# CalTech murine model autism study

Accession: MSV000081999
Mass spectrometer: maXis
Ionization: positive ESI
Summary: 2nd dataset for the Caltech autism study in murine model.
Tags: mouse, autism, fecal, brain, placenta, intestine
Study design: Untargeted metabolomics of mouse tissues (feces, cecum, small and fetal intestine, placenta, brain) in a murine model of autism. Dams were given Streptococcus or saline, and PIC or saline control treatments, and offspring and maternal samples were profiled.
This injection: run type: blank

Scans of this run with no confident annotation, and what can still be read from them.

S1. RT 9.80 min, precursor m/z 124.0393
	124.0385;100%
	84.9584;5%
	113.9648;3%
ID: Ion formula C6H6NO2+; adduct and structure open. This scan alone may not settle the call.

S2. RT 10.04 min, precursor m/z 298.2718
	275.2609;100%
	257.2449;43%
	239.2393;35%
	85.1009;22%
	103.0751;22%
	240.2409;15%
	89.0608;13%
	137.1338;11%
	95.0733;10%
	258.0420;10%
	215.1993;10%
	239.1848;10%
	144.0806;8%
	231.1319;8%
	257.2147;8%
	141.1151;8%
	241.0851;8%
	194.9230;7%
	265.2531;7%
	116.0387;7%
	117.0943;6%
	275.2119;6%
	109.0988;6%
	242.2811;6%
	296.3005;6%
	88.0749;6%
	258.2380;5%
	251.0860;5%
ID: Ion formula C18H36NO2+; adduct and structure open. This scan alone may not settle the call.

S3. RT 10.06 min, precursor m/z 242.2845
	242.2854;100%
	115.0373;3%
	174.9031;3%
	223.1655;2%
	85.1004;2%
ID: Best ion formula, uncertain: C16H36N+.

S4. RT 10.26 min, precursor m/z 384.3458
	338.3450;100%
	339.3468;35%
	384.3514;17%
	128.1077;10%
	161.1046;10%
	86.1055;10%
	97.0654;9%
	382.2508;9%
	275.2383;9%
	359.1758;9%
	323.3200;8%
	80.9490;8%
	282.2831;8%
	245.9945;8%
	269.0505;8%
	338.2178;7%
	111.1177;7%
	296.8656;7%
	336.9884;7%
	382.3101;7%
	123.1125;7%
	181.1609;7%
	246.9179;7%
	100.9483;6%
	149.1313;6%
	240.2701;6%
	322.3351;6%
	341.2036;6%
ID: Best ion formula, uncertain: C23H46NO3+.

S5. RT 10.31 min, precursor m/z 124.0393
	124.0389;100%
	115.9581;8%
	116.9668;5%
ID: Best ion formula, uncertain: C6H6NO2+. This scan alone may not settle the call.

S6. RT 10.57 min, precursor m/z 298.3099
	256.2633;100% "C16H34NO+ loss of C3H6"
	257.2685;18%
	298.3089;17% "precursor"
	238.2533;5% "C16H32N+ loss of C3H8O"
	256.2166;4%
	258.2683;4%
	239.2508;4%
	251.8892;2%
	257.3008;2%
	93.0390;2%
	111.1130;2%
	257.0255;2%
	156.1373;2%
	296.2585;2%
	84.0659;1%
	220.9932;1%
	252.8781;1%
	184.8819;1%
	97.1005;1%
ID: Likely formula C19H39NO ([M+H]+, ion C19H40NO+). Class: Fatty Acyls. This scan alone may not settle the call. (p = 0.92).
Ranked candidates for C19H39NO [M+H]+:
  Palmitoylisopropylamide, CCCCCCCCCCCCCCCC(=O)NC(C)C, p=30%
  Hexadecanoic acid propylamide, CCCCCCCCCCCCCCCC(=O)NCCC, p=3%
  none of these, p=67%

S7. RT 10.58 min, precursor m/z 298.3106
	256.2639;100% "C16H34NO+ loss of C3H6"
	298.3105;24% "precursor"
	257.2645;14%
	153.0658;3%
	256.2146;2%
	254.9067;2%
	177.0875;2%
	97.1009;2%
	258.2687;2%
	292.9285;2%
	85.0630;2%
	233.8955;2%
	118.0459;2%
	164.9067;2%
	192.9087;2%
	283.0531;2%
	140.9148;2%
	265.2535;2%
	296.2906;1%
	115.9666;1%
	116.1082;1%
	128.1054;1%
	184.8848;1%
	232.8543;1%
	228.8658;1%
	210.9213;1%
	239.2578;1%
ID: Likely formula C19H39NO ([M+H]+, ion C19H40NO+). Class: Fatty Acyls. This scan alone may not settle the call. (p = 0.92).
Ranked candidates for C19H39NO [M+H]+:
  Palmitoylisopropylamide, CCCCCCCCCCCCCCCC(=O)NC(C)C, p=30%
  Hexadecanoic acid propylamide, CCCCCCCCCCCCCCCC(=O)NCCC, p=3%
  none of these, p=67%

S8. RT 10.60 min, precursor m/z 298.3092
	256.2640;100% "C16H34NO+ loss of C3H6"
	257.2680;13%
	298.3077;12% "precursor"
	84.0811;4% "C5H10N+"
	97.1019;3%
	233.8968;3%
	126.1341;2%
	196.2064;2%
	258.0431;2%
	260.1263;2%
	83.0857;2%
	125.1302;2%
	256.1985;2%
	256.9209;2%
	192.9116;2%
	254.8381;2%
	228.8942;1%
	169.9870;1%
	274.2701;1%
	276.2575;1%
	210.8863;1%
	255.8452;1%
	263.9854;1%
	216.8623;1%
ID: Likely formula C19H39NO ([M+H]+, ion C19H40NO+). This scan alone may not settle the call. (p = 0.85)

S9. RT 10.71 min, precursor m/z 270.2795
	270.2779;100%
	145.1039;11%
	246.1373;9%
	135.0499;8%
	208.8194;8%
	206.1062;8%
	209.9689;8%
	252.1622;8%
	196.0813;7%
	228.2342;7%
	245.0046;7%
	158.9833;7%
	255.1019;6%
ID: Ion formula C17H36NO+; adduct and structure open. This scan alone may not settle the call.

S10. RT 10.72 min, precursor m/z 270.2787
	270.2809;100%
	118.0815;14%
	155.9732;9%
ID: Best ion formula, uncertain: C17H36NO+. This scan alone may not settle the call.

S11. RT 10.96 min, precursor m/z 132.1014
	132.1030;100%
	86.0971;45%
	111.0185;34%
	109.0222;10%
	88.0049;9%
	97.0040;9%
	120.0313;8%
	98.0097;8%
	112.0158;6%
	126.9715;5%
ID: Tentatively Leucine, CC(C)CC(N)C(=O)O or a related isomer (C6H13NO2, [M+H]+).

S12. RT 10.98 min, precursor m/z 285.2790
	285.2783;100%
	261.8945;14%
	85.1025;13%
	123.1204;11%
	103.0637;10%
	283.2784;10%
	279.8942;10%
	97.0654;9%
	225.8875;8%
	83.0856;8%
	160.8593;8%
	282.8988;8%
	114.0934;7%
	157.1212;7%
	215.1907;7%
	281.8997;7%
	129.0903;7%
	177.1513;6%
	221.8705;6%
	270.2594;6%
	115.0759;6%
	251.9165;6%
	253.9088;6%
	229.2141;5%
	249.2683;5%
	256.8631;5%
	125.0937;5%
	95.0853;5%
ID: Best ion formula, uncertain: C18H37O2+.

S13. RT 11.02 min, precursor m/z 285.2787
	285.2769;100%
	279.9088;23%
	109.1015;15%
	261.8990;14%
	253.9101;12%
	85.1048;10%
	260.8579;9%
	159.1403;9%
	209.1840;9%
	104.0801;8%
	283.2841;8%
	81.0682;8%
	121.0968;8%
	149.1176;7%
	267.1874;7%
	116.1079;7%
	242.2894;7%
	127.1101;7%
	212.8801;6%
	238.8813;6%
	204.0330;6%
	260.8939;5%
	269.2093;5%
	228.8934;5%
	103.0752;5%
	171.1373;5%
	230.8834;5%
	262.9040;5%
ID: Best ion formula, uncertain: C18H37O2+.

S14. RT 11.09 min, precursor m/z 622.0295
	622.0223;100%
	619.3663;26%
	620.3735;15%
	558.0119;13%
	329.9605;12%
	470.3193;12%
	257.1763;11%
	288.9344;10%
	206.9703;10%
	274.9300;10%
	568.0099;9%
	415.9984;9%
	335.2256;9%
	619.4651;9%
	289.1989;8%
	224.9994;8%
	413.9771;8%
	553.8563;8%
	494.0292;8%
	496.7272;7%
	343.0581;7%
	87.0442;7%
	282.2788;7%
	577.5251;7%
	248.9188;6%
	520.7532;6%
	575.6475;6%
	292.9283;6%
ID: Losses from the precursor: CH2O2 + H2O to 558.0119.

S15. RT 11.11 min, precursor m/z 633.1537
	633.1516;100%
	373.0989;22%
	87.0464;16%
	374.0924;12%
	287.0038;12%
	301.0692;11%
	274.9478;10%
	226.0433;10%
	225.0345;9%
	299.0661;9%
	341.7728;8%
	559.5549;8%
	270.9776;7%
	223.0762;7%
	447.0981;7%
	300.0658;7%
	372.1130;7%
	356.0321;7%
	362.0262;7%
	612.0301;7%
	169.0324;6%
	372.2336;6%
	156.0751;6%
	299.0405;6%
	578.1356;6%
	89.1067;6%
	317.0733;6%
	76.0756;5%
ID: Not annotated.

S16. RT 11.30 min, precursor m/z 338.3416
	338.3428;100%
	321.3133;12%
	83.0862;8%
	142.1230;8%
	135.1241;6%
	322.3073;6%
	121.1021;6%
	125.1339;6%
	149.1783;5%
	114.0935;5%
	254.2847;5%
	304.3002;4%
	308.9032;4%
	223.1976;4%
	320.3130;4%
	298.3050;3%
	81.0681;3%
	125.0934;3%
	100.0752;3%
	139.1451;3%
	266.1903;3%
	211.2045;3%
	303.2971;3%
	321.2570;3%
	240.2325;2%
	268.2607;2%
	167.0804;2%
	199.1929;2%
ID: Best ion formula, uncertain: C22H44NO+.

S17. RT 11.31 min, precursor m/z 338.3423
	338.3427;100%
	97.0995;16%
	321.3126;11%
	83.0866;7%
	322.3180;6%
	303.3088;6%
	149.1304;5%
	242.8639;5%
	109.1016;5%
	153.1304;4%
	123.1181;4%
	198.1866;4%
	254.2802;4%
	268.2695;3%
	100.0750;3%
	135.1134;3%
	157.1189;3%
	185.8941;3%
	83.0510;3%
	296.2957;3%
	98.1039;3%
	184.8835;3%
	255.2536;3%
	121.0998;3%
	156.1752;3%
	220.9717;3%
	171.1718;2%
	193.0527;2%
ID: Ion formula C22H44NO+; adduct and structure open.

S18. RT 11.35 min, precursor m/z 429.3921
	109.1010;100% "C8H13+"
	127.1137;40%
	411.3827;33% "C26H51O3+ loss of H2O"
	427.3164;25%
	268.2659;10%
	267.2773;10%
	224.1636;9%
	393.3730;8% "C26H49O2+ loss of 2 H2O"
	376.3230;7%
	313.1586;7%
	128.1130;6%
	394.3126;6%
	412.3995;6%
	145.1221;6% "C8H17O2+"
	310.9693;6%
	368.8147;6%
	411.1432;6%
	411.3334;6%
	110.1046;5%
	374.7223;5%
	140.0654;4%
	229.0038;4%
	393.3198;4%
	324.3329;4%
	265.0784;4%
	412.3832;4%
	372.0571;3%
	427.2441;3%
ID: Best ion formula, uncertain: C26H53O4+. (p = 0.58)

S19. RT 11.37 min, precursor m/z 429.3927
	109.1005;100% "C8H13+"
	411.3791;17% "C26H51O3+ loss of H2O"
	127.1096;16%
	393.3725;13% "C26H49O2+ loss of 2 H2O"
	394.3791;8%
	427.2963;7%
	95.0862;4% "C7H11+"
	136.1104;4%
	81.0521;4%
	226.9484;4%
	107.0836;4%
	158.0240;4%
	232.0129;4%
	427.2509;4%
	323.7697;3%
	382.8215;3%
	111.0944;3%
	179.1823;3%
	405.2342;3%
	83.0892;2%
	244.9572;2%
	427.1017;2%
	411.2935;2%
	363.8241;2%
ID: Best ion formula, uncertain: C26H53O4+. This scan alone may not settle the call. (p = 0.82)
